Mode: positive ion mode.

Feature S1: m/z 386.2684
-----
[81.0698:4]
[93.0699:2]
[95.0854:7] <C7H11+>
[107.0852:4]
[109.1010:3]
[119.0854:7] <C9H11+>
[121.1013:5] <C9H13+>
[131.0854:2]
[133.1010:3]
[135.1167:5] <C10H15+>
[145.1005:3]
[147.1167:4] <C11H15+>
[149.1324:2]
[170.1173:42] <C9H16NO2+>
[171.1209:3]
[173.1323:31] <C13H17+>
[174.1356:3]
[175.1479:10] <C13H19+>
[182.1174:8] <C10H16NO2+>
[187.1479:3]
[189.1634:7] <C14H21+>
[191.1792:14] <C14H23+>
[196.0965:8] <C10H14NO3+>
[196.1331:25] <C11H18NO2+>
[199.1480:7] <C15H19+>
[210.1488:3]
[212.1282:2]
[214.1070:100]
[215.1106:6]
[217.1587:4]
[311.1868:6]
[337.2143:2]
[358.2732:4] <C23H36NO2+>
[368.2576:44] <C24H34NO2+>
[369.2611:8]
[386.2679:57] <C24H36NO3+ (precursor)>
-----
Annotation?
Ion C24H36NO3+, likely [M+H]+ of C24H35NO3; structure open. Confidence 0.92. RT = 11.1 min

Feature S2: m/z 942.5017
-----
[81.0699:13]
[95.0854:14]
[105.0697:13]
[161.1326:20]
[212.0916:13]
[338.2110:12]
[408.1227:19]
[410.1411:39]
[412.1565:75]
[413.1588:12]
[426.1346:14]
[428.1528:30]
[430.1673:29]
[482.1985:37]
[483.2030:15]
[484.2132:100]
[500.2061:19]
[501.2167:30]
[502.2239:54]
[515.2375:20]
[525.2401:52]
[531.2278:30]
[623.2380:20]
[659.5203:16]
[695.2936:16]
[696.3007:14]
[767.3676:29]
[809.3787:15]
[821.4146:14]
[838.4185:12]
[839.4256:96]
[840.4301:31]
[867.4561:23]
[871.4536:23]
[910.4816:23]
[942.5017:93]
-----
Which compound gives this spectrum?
Low-mass fragments fit 161.1326 C12H17+, 105.0697 C8H9+, 95.0854 C7H11+, 81.0699 C6H9+. No formula scored well. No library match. RT = 11.0 min

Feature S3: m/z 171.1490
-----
[55.0545:3] <C4H7+>
[59.0604:1]
[69.0700:1]
[72.0443:34] <C3H6NO+>
[72.0807:1]
[83.0854:9] <C6H11+>
[84.0443:2]
[89.0708:65] <C3H9N2O+>
[90.0740:1]
[100.1119:5] <C6H14N+>
[111.0438:1]
[111.0916:2]
[126.1025:2]
[130.0497:4]
[154.1337:1]
[171.1488:100] <C9H19N2O+ (precursor)>
-----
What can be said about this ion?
Ion C9H19N2O+, likely [M+H]+ of C9H18N2O; structure open. Confidence 0.88. RT = 11.1 min.
Ranked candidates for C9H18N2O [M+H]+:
3-Cyclohexyl-1,1-dimethylurea, CN(C)C(=O)NC1CCCCC1 0.27
not listed 0.73

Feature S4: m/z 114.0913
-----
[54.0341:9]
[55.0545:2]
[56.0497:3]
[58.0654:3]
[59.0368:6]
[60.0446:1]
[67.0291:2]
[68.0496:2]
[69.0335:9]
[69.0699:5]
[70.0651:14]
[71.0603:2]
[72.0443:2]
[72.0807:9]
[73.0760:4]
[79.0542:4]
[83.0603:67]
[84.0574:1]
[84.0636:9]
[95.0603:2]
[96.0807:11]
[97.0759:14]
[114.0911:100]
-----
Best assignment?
Ion C6H12NO+, likely [M+H]+ of C6H11NO; structure open. RT = 10.9 min

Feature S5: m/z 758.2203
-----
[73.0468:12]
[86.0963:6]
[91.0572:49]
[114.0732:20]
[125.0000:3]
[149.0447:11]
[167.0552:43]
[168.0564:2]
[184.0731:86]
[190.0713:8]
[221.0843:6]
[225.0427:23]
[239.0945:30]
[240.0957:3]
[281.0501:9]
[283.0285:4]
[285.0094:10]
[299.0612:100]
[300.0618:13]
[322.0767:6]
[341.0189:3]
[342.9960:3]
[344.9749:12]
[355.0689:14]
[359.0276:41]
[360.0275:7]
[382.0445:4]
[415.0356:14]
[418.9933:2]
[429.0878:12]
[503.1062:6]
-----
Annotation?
Likely siloxane background ion. Confidence 0.95. RT = 11.0 min

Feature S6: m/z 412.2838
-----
[95.0854:4]
[97.0647:4] <C6H9O+>
[107.0854:3]
[109.1011:4] <C8H13+>
[112.0391:2]
[119.0853:5] <C9H11+>
[121.1010:2]
[126.0547:2]
[140.0340:4]
[143.0853:9] <C11H11+>
[145.1011:2]
[147.1165:2]
[161.1323:3]
[168.1016:3]
[170.1173:16] <C9H16NO2+>
[171.1170:2]
[182.1173:70] <C10H16NO2+>
[183.1205:5]
[196.0964:11] <C10H14NO3+>
[196.1331:7] <C11H18NO2+>
[199.1478:3]
[201.1634:5] <C15H21+>
[213.1635:12] <C16H21+>
[214.1070:100]
[215.1104:6]
[215.1789:2]
[217.1947:8] <C16H25+>
[224.1642:7] <C13H22NO2+>
[225.1635:10] <C17H21+>
[231.1740:9] <C16H23O+>
[243.1738:4] <C17H23O+>
[355.2125:3]
[384.2892:8] <C25H38NO2+>
[394.2732:22] <C26H36NO2+>
[395.2760:4]
[412.2837:47] <C26H38NO3+ (precursor)>
-----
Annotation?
The ion is C26H38NO3+. Class: Prenol lipids. Confidence 0.99. RT = 11.0 min

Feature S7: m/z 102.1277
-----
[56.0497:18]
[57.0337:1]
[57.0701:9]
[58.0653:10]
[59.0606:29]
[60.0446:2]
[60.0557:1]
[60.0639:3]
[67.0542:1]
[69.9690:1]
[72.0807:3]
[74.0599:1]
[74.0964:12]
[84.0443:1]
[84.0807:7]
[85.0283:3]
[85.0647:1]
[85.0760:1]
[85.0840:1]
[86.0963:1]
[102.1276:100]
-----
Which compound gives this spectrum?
The ion is C6H16N+. RT = 10.9 min

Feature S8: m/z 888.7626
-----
[67.0542:66] <C5H7+>
[69.0699:27] <C5H9+>
[71.0856:33] <C5H11+>
[79.0542:23] <C6H7+>
[81.0698:86] <C6H9+>
[83.0854:34] <C6H11+>
[85.1011:19] <C6H13+>
[93.0697:40] <C7H9+>
[95.0854:100] <C7H11+>
[97.1010:15] <C7H13+>
[105.0696:18] <C8H9+>
[107.0854:30] <C8H11+>
[109.1011:51] <C8H13+>
[119.0852:20] <C9H11+>
[121.1008:32] <C9H13+>
[123.1163:23] <C9H15+>
[131.0852:15] <C10H11+>
[133.1011:28] <C10H13+>
[135.1168:40] <C10H15+>
[137.1328:22] <C10H17+>
[145.1007:15] <C11H13+>
[147.1168:22] <C11H15+>
[149.1323:30] <C11H17+>
[154.0497:17] <C7H8NO3+>
[159.1167:14] <C12H15+>
[161.1319:21] <C12H17+>
[163.1478:14] <C12H19+>
[175.1478:13] <C13H19+>
[243.2108:19] <C18H27+>
[261.2214:55] <C18H29O+>
[313.2727:19] <C19H37O3+>
[573.4804:29]
[575.5033:55] <C37H67O4+>
[576.5071:13]
[597.4861:48]
[853.7228:27]
-----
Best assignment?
Ion formula probably C55H102NO7+. RT = 11.1 min

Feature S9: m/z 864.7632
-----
[67.0542:23] <C5H7+>
[69.0700:14] <C5H9+>
[71.0856:16] <C5H11+>
[81.0698:37] <C6H9+>
[83.0854:21] <C6H11+>
[85.1011:12] <C6H13+>
[91.0543:3]
[93.0699:10] <C7H9+>
[95.0854:34] <C7H11+>
[97.1011:14] <C7H13+>
[107.0854:8] <C8H11+>
[109.1009:20] <C8H13+>
[111.0803:4]
[111.1171:3]
[121.1011:15] <C9H13+>
[123.1165:20] <C9H15+>
[133.1012:4]
[135.1169:15] <C10H15+>
[137.1329:4] <C10H17+>
[147.1167:3]
[149.1324:9] <C11H17+>
[163.1485:4]
[237.2216:4]
[239.2372:4]
[245.2265:7] <C18H29+>
[261.2216:9] <C18H29O+>
[263.2374:8] <C18H31O+>
[313.2735:13] <C19H37O3+>
[337.2744:8] <C21H37O3+>
[549.4866:40] <C35H65O4+>
[550.4905:7]
[551.5024:7] <C35H67O4+>
[573.4867:72]
[574.4902:11]
[575.5023:100] <C37H67O4+>
[576.5072:21]
-----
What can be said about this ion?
Ion formula probably C53H102NO7+. RT = 10.9 min

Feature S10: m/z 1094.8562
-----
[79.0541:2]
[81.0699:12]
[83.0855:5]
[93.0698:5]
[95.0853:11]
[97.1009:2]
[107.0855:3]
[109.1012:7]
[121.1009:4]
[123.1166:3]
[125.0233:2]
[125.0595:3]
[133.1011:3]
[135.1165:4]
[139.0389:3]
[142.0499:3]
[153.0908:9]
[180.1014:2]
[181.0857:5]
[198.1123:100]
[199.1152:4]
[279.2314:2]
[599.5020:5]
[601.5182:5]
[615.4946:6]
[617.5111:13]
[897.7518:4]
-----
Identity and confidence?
Low-mass fragments fit 109.1012 C8H13+, 95.0853 C7H11+, 81.0699 C6H9+. No formula scored well. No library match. RT = 10.9 min

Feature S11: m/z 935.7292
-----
[67.0543:8] <C5H7+>
[69.0699:6] <C5H9+>
[71.0855:3] <C5H11+>
[79.0543:1] <C6H7+>
[81.0698:10] <C6H9+>
[83.0855:6] <C6H11+>
[91.0542:3] <C7H7+>
[93.0700:4] <C7H9+>
[95.0855:11] <C7H11+>
[97.1012:4] <C7H13+>
[107.0855:4] <C8H11+>
[109.1009:8] <C8H13+>
[121.1012:4] <C9H13+>
[123.1165:2] <C9H15+>
[135.1168:3] <C10H15+>
[147.1170:3] <C11H15+>
[149.1323:1] <C11H17+>
[236.0879:2]
[317.2074:5] <C18H30NaO3+>
[319.2239:3] <C18H32NaO3+>
[333.2047:6] <C20H29O4+>
[335.2187:16] <C18H32NaO4+>
[336.2226:1]
[337.2346:3] <C18H34NaO4+>
[339.2874:2] <C19H40NaO3+>
[601.5204:3] <C39H69O4+>
[617.5101:3] <C37H70NaO5+>
[619.5275:3]
[639.4931:5] <C39H68NaO5+>
[640.4977:2]
[652.4595:1]
[653.4734:19] <C39H66NaO6+>
[654.4732:6]
[655.4886:17] <C39H68NaO6+>
[656.4973:4] <C39H69NaO6+•>
[935.7271:100] <C57H100NaO8+ (precursor)>
-----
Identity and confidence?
Ion formula probably C57H100NaO8+. RT = 11.0 min

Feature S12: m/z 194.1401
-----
[59.0607:22] <C2H7N2+>
[70.0651:33] <C4H8N+>
[79.0542:25] <C6H7+>
[83.0490:27]
[83.0603:40] <C4H7N2+>
[85.0759:24] <C4H9N2+>
[89.0596:67]
[93.0698:43]
[95.0602:27] <C5H7N2+>
[97.0760:28] <C5H9N2+>
[107.0492:25]
[109.0758:31] <C6H9N2+>
[110.0600:44]
[110.0711:46] <C5H8N3+>
[111.0916:56] <C6H11N2+>
[112.0869:69] <C5H10N3+>
[121.0647:36]
[122.0713:23] <C6H8N3+>
[124.0867:39] <C6H10N3+>
[135.0439:100]
[136.0867:88] <C7H10N3+>
[149.0596:62]
[150.1020:32] <C8H12N3+>
[151.0974:58] <C7H11N4+>
[152.0702:38]
[152.1180:40] <C8H14N3+>
[153.0541:33]
[153.1133:45] <C7H13N4+>
[153.1272:40]
[154.0862:28]
[165.0885:26]
[167.0341:30]
[176.0704:39]
[177.0544:76]
[177.1140:61]
[194.1398:86] <C9H16N5+ (precursor)>
-----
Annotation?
Ion formula probably C9H16N5+. This scan alone may not settle the call. Confidence 0.83. RT = 10.9 min

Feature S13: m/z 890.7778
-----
[67.0542:65] <C5H7+>
[69.0699:41] <C5H9+>
[71.0855:24] <C5H11+>
[79.0542:19] <C6H7+>
[81.0698:100] <C6H9+>
[83.0854:47] <C6H11+>
[85.1011:14] <C6H13+>
[93.0698:36] <C7H9+>
[95.0854:93] <C7H11+>
[97.1012:31] <C7H13+>
[99.0800:13] <C6H11O+>
[105.0698:12] <C8H9+>
[107.0854:29] <C8H11+>
[109.1011:55] <C8H13+>
[121.1010:40] <C9H13+>
[123.1168:28] <C9H15+>
[133.1009:18] <C10H13+>
[135.1167:36] <C10H15+>
[147.1166:14] <C11H15+>
[149.1323:28] <C11H17+>
[159.1167:12] <C12H15+>
[163.1480:13] <C12H19+>
[243.2100:17] <C18H27+>
[261.2209:37] <C18H29O+>
[263.2365:15] <C18H31O+>
[317.2078:16]
[339.2875:15]
[573.4874:70] <C37H65O4+>
[574.4882:20]
[575.5010:52] <C37H67O4+>
[576.5093:21] <C37H68O4+•>
[577.5157:23]
[599.4997:25]
[601.5178:91] <C39H69O4+>
[602.5198:31]
[855.7372:16]
-----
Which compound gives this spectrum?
Ion C55H104NO7+, likely [M+NH4]+ of C55H100O7; structure open. Class: Glycerolipids. Confidence 0.90. RT = 11.1 min

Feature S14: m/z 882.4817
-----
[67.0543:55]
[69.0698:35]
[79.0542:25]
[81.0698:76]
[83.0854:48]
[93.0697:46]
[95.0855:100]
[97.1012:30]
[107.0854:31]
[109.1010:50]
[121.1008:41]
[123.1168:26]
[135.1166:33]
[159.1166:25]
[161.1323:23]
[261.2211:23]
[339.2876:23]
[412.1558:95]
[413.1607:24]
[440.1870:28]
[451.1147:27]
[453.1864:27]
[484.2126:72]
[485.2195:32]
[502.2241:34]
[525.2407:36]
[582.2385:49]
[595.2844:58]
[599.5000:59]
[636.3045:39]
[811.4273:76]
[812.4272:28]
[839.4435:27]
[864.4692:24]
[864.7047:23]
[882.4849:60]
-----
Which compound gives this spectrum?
Low-mass fragments fit 161.1323 C12H17+, 159.1166 C12H15+, 135.1166 C10H15+, 123.1168 C9H15+, 121.1008 C9H13+, 109.1010 C8H13+, 107.0854 C8H11+, 97.1012 C7H13+, 95.0855 C7H11+, 93.0697 C7H9+, 83.0854 C6H11+, 81.0698 C6H9+, 79.0542 C6H7+, 69.0698 C5H9+, 67.0543 C5H7+. No formula scored well. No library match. RT = 11.1 min

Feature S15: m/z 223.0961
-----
[73.0647:8] <C4H9O+>
[81.0697:9] <C6H9+>
[93.0697:10] <C7H9+>
[95.0853:8] <C7H11+>
[107.0853:7] <C8H11+>
[111.0441:32] <C6H7O2+>
[113.9636:31]
[117.0697:8] <C9H9+>
[119.0855:7] <C9H11+>
[131.9741:13]
[135.0438:10] <C8H7O2+>
[135.0801:14] <C9H11O+>
[141.9584:32]
[145.0647:13] <C10H9O+>
[147.0804:8] <C10H11O+>
[149.0227:9] <C8H5O3+>
[149.0598:24] <C9H9O2+>
[154.9898:16]
[155.9743:13]
[159.9690:37]
[163.0747:14] <C10H11O2+>
[165.0910:7] <C10H13O2+>
[177.0908:7] <C11H13O2+>
[177.9563:10]
[180.1014:9]
[181.0855:100] <C10H13O3+>
[181.9877:9]
[182.1172:27]
[182.9850:52]
[183.1014:78]
[187.0749:7] <C12H11O2+>
[191.0694:7] <C11H11O3+>
[200.0916:8]
[200.9720:20]
[205.0857:46] <C12H13O3+>
[223.0959:98] <C12H15O4+ (precursor)>
-----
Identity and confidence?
Ion C12H15O4+, likely [M+H]+ of C12H14O4; structure open. Confidence 0.86. RT = 10.9 min

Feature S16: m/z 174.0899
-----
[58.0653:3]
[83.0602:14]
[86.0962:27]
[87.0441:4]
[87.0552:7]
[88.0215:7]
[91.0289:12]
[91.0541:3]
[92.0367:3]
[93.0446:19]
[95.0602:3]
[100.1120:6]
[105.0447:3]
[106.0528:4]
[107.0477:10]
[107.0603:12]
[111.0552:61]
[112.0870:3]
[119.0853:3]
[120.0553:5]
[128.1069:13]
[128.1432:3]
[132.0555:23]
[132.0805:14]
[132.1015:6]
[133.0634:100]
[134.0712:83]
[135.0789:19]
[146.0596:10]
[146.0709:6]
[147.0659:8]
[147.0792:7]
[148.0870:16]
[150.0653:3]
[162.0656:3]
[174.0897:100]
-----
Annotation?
Losses from the precursor: C2H2O to 132.0805. Low-mass fragments fit 147.0659 C7H7N4+, 146.0709 C8H8N3+, 134.0712 C7H8N3+, 132.0805 C9H10N+, 132.0555 C7H6N3+, 120.0553 C6H6N3+, 107.0603 C6H7N2+, 100.1120 C6H14N+, 86.0962 C5H12N+. Commonly read as 86.0962 (leucine or isoleucine immonium), though other structures fit. No formula scored well. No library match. RT = 11.0 min

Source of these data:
Instrument: Q Exactive
Method: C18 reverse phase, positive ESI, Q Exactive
Run type: blank
Study: Chemical and Genetic Fungal Diversity
Keywords: LCMS, ALTERNARIA
Repository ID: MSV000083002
